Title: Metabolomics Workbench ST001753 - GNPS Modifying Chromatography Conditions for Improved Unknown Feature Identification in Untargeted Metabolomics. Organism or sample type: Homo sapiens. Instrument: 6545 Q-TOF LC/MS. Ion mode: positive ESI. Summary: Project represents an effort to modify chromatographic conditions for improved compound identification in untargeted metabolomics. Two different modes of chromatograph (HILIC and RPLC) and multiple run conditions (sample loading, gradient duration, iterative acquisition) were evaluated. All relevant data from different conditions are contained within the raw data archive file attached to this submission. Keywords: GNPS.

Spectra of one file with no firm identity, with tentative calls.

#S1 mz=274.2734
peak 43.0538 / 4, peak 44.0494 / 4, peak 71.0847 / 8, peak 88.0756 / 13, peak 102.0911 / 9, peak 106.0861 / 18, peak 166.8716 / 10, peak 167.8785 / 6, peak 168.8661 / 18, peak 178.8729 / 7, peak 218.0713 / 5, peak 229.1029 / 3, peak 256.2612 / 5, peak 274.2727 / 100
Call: Composition C16H36NO2+; not identified further.

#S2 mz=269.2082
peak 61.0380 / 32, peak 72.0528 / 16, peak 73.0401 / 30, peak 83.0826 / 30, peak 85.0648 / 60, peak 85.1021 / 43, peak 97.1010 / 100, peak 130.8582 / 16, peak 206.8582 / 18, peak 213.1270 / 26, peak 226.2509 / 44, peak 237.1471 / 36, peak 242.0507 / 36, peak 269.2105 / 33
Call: Not annotated.

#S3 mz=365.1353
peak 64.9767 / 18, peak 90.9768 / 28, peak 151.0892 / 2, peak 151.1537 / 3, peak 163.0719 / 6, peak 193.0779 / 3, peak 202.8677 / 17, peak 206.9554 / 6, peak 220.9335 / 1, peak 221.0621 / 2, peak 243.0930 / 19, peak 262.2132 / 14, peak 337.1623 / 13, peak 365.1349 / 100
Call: Ion formula probably C20H22NaO5+.

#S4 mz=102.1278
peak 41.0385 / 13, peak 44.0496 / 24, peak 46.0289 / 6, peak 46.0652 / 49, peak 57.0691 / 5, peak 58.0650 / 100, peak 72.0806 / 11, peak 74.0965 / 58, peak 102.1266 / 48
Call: [M+H]+ of C6H15N, probably Triethylamine, CCN(CC)CC. Class: Organonitrogen compounds. (p = 0.80).
Peak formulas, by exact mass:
  m/z 41.0385 C3H5+ (C3H11N lost)
  m/z 44.0496 C2H6N+ (C4H10 lost)
  m/z 46.0652 C2H8N+ (C4H8 lost)
  m/z 57.0691 C4H9+ (C2H7N lost)
  m/z 58.0650 C3H8N+ (C3H8 lost)
  m/z 72.0806 C4H10N+ (C2H6 lost)
  m/z 74.0965 C4H12N+ (C2H4 lost)
  m/z 102.1266 precursor
Ranked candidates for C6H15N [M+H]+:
  Triethylamine, CCN(CC)CC 0.80
  other 0.20

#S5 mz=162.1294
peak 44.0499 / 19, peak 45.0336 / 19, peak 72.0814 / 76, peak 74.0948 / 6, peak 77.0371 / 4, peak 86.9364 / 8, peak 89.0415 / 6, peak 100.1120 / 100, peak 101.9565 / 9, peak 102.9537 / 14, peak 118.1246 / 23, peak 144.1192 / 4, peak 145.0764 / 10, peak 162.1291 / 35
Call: Fragments with one fitting formula: 100.1120 C6H14N+, 44.0499 C2H6N+.

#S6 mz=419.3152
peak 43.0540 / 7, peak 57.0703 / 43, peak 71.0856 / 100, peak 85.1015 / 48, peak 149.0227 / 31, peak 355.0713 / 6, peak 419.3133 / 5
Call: Tentatively Diisononyl phthalate, CC(C)CCCCCCOC(=O)c1ccccc1C(=O)OCCCCCCC(C)C or a related isomer (C26H42O4, [M+H]+). Class: Benzene and substituted derivatives. (p = 0.68).
Peak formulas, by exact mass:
  m/z 43.0540 C3H7+
  m/z 57.0703 C4H9+
  m/z 71.0856 C5H11+
  m/z 85.1015 C6H13+
  m/z 149.0227 C8H5O3+
  m/z 419.3133 precursor
Ranked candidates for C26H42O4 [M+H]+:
  Diisononyl phthalate, CC(C)CCCCCCOC(=O)c1ccccc1C(=O)OCCCCCCC(C)C 0.68
  Bis(3,5,5-trimethylhexyl) phthalate, CC(CCOC(=O)c1ccccc1C(=O)OCCC(C)CC(C)(C)C)CC(C)(C)C 0.08
  other 0.24

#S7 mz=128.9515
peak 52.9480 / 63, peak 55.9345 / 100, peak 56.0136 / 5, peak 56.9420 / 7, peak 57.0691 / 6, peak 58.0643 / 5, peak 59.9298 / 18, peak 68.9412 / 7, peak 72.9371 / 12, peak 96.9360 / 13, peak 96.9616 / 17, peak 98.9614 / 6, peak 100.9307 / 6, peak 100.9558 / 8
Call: Likely inorganic or metal-containing ion. (p = 0.80)

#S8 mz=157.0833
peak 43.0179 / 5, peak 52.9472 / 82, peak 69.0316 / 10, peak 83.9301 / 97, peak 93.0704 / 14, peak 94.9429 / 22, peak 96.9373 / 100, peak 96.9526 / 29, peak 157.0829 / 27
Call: Likely inorganic or metal-containing ion. (p = 0.80)

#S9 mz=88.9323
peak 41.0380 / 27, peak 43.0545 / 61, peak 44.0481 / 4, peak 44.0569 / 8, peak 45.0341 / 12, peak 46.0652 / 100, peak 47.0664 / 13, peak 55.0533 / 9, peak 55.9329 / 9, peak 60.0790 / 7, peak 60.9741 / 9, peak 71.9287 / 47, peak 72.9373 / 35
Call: Reads as iron adduct ion (FeHO2+). (p = 0.97)

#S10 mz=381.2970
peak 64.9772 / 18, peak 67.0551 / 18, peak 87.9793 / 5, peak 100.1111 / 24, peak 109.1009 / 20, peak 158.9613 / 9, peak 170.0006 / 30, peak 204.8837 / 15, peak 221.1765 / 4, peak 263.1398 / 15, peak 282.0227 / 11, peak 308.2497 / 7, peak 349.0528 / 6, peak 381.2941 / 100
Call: Fragments with one fitting formula: 109.1009 C8H13+, 100.1111 C6H14N+, 67.0551 C5H7+.

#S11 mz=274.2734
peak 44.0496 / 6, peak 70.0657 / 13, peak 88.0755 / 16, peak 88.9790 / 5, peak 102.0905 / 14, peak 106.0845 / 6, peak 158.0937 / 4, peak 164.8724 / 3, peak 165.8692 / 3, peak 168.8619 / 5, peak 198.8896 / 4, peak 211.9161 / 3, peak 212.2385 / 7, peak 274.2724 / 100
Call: Tentatively Lauryldiethanolamine, CCCCCCCCCCCCN(CCO)CCO or a related isomer (C16H35NO2, [M+H]+). (p = 0.60).
Peak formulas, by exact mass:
  m/z 44.0496 C2H6N+
  m/z 70.0657 C4H8N+
  m/z 88.0755 C4H10NO+ (C12H26O lost)
  m/z 102.0905 C5H12NO+ (C11H24O lost)
  m/z 274.2724 precursor
Ranked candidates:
  Palmitic acid, CCCCCCCCCCCCCCCC(=O)O as [M+NH4]+ 0.30
  Lauryldiethanolamine, CCCCCCCCCCCCN(CCO)CCO as [M+H]+ 0.30
  other 0.40

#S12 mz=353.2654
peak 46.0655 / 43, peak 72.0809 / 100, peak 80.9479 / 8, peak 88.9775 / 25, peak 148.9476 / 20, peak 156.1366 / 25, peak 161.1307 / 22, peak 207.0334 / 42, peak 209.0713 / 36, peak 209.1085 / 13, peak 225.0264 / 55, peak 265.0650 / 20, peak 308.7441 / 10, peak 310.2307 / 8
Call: Fragments with one fitting formula: 72.0809 C4H10N+, 46.0655 C2H8N+.

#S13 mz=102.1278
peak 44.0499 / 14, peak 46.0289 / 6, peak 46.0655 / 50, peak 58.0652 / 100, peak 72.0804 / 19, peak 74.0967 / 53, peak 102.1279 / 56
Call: [M+H]+ of C6H15N, probably Triethylamine, CCN(CC)CC. (p = 0.80).
Peak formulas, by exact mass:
  m/z 44.0499 C2H6N+ (C4H10 lost)
  m/z 46.0655 C2H8N+ (C4H8 lost)
  m/z 58.0652 C3H8N+ (C3H8 lost)
  m/z 72.0804 C4H10N+ (C2H6 lost)
  m/z 74.0967 C4H12N+ (C2H4 lost)
  m/z 102.1279 precursor
Ranked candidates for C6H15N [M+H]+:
  Triethylamine, CCN(CC)CC 0.80
  other 0.20

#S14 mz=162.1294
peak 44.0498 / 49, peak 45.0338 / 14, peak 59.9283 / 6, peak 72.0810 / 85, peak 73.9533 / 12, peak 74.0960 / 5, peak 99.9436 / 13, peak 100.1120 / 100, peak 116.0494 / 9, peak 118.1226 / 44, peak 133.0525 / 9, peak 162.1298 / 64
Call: Fragments with one fitting formula: 100.1120 C6H14N+, 74.0960 C4H12N+, 72.0810 C4H10N+, 44.0498 C2H6N+.

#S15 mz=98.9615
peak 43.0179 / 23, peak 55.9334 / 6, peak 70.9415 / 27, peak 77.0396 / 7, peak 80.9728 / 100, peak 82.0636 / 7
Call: Likely inorganic or metal-containing ion. (p = 0.80)

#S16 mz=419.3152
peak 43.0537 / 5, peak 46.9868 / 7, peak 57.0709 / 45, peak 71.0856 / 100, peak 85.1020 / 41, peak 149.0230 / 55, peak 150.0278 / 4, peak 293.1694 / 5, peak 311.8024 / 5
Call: Ion formula probably C26H43O4+. The call may need more than this one scan. (p = 0.78).
Peak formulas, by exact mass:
  m/z 43.0537 C3H7+
  m/z 71.0856 C5H11+
  m/z 85.1020 C6H13+
  m/z 149.0230 C8H5O3+

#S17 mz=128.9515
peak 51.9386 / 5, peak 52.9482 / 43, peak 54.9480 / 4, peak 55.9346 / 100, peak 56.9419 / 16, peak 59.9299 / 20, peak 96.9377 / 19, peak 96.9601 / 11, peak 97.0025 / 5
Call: Likely inorganic or metal-containing ion. (p = 0.80)

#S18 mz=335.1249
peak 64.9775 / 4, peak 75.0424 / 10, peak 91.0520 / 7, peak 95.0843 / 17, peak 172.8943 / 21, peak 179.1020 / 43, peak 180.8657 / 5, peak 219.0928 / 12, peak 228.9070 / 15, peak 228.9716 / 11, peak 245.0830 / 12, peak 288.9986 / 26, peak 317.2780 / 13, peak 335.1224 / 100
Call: Ion formula probably C19H20NaO4+.

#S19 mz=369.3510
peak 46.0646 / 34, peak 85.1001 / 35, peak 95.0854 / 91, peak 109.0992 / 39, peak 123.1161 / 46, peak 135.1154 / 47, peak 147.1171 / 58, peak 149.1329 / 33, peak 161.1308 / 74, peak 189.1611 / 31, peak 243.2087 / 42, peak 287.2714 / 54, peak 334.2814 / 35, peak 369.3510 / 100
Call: Composition C27H45+; not identified further.

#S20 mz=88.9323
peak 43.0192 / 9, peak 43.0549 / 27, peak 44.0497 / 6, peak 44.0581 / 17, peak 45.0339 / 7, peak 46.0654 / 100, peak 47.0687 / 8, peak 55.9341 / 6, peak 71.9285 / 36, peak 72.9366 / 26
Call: Reads as iron adduct ion (FeHO2+). (p = 0.97)

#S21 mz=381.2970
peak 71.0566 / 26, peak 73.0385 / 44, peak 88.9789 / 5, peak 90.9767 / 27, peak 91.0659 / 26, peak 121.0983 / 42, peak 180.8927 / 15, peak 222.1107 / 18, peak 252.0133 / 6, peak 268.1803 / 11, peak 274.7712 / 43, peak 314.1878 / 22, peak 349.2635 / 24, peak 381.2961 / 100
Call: Fragments with one fitting formula: 73.0385 C2H5N2O+.

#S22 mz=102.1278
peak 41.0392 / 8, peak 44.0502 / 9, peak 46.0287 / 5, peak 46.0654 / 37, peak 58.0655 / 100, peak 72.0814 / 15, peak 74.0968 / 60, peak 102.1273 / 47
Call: [M+H]+ of C6H15N, probably Triethylamine, CCN(CC)CC. (p = 0.80).
Peak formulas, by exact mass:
  m/z 41.0392 C3H5+ (C3H11N lost)
  m/z 44.0502 C2H6N+ (C4H10 lost)
  m/z 46.0654 C2H8N+ (C4H8 lost)
  m/z 58.0655 C3H8N+ (C3H8 lost)
  m/z 72.0814 C4H10N+ (C2H6 lost)
  m/z 74.0968 C4H12N+ (C2H4 lost)
  m/z 102.1273 precursor
Ranked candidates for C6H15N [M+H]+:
  Triethylamine, CCN(CC)CC 0.80
  other 0.20

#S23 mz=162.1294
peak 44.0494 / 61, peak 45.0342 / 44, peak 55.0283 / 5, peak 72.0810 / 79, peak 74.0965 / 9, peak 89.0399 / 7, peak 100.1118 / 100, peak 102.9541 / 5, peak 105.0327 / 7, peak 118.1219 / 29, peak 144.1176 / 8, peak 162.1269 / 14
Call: Fragments with one fitting formula: 100.1118 C6H14N+, 74.0965 C4H12N+, 72.0810 C4H10N+, 44.0494 C2H6N+.

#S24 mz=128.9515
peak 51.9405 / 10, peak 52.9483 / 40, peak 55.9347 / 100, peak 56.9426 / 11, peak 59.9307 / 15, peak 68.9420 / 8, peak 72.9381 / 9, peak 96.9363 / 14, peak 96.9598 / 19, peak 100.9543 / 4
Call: Likely inorganic or metal-containing ion. (p = 0.80)

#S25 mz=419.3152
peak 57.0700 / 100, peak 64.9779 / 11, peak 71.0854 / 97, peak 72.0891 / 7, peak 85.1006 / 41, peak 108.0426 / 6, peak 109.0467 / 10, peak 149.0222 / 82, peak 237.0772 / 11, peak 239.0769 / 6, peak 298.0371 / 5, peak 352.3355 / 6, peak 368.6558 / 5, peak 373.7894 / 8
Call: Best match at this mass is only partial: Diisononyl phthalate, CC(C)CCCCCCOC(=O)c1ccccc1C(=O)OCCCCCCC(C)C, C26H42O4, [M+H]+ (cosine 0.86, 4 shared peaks). Ranked ion formulas (unconfirmed): C26H43O4+, score 0.78. The first would be C26H42O4 as [M+H]+. If C26H43O4+: peaks explained: 149.0222 C8H5O3+, 85.1006 C6H13+, 71.0854 C5H11+, 57.0700 C4H9+.

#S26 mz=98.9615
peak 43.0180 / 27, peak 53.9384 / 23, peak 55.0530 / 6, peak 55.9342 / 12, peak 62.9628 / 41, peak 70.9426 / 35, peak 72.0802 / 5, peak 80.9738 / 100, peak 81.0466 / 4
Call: Likely inorganic or metal-containing ion. (p = 0.80)

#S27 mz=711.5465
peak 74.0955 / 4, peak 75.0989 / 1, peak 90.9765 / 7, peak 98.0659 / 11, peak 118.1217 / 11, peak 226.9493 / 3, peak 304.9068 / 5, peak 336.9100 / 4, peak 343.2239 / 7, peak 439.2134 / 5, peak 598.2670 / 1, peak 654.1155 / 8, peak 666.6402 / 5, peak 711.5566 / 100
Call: Fragments with one fitting formula: 118.1217 C6H16NO+, 74.0955 C4H12N+.

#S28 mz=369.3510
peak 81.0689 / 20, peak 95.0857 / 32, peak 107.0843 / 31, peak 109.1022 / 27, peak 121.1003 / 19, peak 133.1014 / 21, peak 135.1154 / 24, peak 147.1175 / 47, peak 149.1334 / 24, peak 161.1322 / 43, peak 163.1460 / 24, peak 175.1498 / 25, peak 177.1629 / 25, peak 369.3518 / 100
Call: Likely Cholesterol, CC(C)CCCC(C)C1CCC2C3CC=C4CC(O)CCC4(C)C3CCC12C or a close isomer (C27H46O, [M+H-H2O]+). Class: Steroids and steroid derivatives. (p = 0.81).
Peak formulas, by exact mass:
  m/z 81.0689 C6H9+
  m/z 95.0857 C7H11+
  m/z 107.0843 C8H11+
  m/z 121.1003 C9H13+
  m/z 133.1014 C10H13+
  m/z 147.1175 C11H15+
  m/z 161.1322 C12H17+
  m/z 177.1629 C13H21+ (C14H24 lost)
  m/z 369.3518 precursor
Ranked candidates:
  Cholesterol, CC(C)CCCC(C)C1CCC2C3CC=C4CC(O)CCC4(C)C3CCC12C as [M+H-H2O]+ 0.39
  CC(C)CCCC(C)C1CC2C3CC=C4CC(O)CCC4(C)C3CCC2(C)C1 as [M+H-H2O]+ 0.13
  CCCCCCC(C)C1CCC2C3CC=C4CC(O)CCC4(C)C3CCC12C as [M+H-H2O]+ 0.07
  CC(C)CCCC(C)C1CCC2C3C(O)CC4=CCCCC4(C)C3CCC12C as [M+H-H2O]+ 0.06
  5beta-cholestane-3alpha,7alpha-diol, CC(C)CCCC(C)C1CCC2C3C(O)CC4CC(O)CCC4(C)C3CCC12C as [M+H-2H2O]+ 0.06
  other 0.29

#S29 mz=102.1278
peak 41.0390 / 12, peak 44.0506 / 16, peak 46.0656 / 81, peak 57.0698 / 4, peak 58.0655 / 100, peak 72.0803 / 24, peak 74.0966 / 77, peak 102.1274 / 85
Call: [M+H]+ of C6H15N, probably Triethylamine, CCN(CC)CC. (p = 0.80).
Peak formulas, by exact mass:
  m/z 41.0390 C3H5+ (C3H11N lost)
  m/z 46.0656 C2H8N+ (C4H8 lost)
  m/z 57.0698 C4H9+ (C2H7N lost)
  m/z 58.0655 C3H8N+ (C3H8 lost)
  m/z 72.0803 C4H10N+ (C2H6 lost)
  m/z 74.0966 C4H12N+ (C2H4 lost)
  m/z 102.1274 precursor
Ranked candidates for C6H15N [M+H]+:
  Triethylamine, CCN(CC)CC 0.80
  other 0.20
